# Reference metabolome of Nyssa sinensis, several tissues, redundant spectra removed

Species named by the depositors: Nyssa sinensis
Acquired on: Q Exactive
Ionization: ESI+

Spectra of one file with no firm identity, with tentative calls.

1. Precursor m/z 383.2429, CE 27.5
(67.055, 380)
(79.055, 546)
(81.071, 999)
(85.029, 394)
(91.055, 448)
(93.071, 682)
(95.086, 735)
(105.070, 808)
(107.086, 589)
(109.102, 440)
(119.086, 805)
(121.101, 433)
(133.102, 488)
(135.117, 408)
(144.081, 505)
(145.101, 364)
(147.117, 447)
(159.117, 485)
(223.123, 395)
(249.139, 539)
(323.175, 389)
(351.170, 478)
Ion C21H35O6+, likely [M+H]+ of C21H34O6; structure open. Likely class: Prenol lipids. Estimated probability 0.75.
Assigned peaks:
  67.055: C5H7+
  79.055: C6H7+
  81.071: C6H9+
  85.029: C4H5O2+
  91.055: C7H7+
  93.071: C7H9+
  95.086: C7H11+
  105.070: C8H9+
  107.086: C8H11+
  109.102: C8H13+
  119.086: C9H11+
  121.101: C9H13+
  133.102: C10H13+
  135.117: C10H15+
  145.101: C11H13+
  147.117: C11H15+
  159.117: C12H15+

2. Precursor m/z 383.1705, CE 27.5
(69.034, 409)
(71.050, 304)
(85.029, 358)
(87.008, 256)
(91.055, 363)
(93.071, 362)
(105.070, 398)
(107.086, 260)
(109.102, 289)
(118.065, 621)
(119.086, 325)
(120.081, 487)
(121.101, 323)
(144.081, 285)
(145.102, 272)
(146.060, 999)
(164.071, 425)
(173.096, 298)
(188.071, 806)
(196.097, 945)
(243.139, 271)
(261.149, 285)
By mass alone: 145.102 C11H13+, 144.081 C10H10N+, 121.101 C9H13+, 120.081 C8H10N+, 119.086 C9H11+, 118.065 C8H8N+, 109.102 C8H13+, 107.086 C8H11+, 105.070 C8H9+, 93.071 C7H9+, 91.055 C7H7+, 87.008 C3H3O3+, 85.029 C4H5O2+. Possible markers: 120.081 (phenylalanine immonium), 91.055 (benzyl or tropylium).

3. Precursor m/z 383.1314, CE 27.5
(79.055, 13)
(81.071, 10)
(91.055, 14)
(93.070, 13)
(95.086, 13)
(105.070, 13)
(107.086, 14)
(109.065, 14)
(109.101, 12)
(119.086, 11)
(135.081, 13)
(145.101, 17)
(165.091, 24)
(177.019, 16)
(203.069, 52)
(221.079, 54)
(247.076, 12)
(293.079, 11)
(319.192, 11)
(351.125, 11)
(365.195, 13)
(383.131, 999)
Neutral losses: C6H10O5 to 221.079, C6H12O6 to 203.069. By mass alone: 145.101 C11H13+, 135.081 C9H11O+, 119.086 C9H11+, 109.101 C8H13+, 109.065 C7H9O+, 107.086 C8H11+, 105.070 C8H9+, 95.086 C7H11+, 93.070 C7H9+, 91.055 C7H7+, 79.055 C6H7+. Possible markers: 91.055 (benzyl or tropylium).
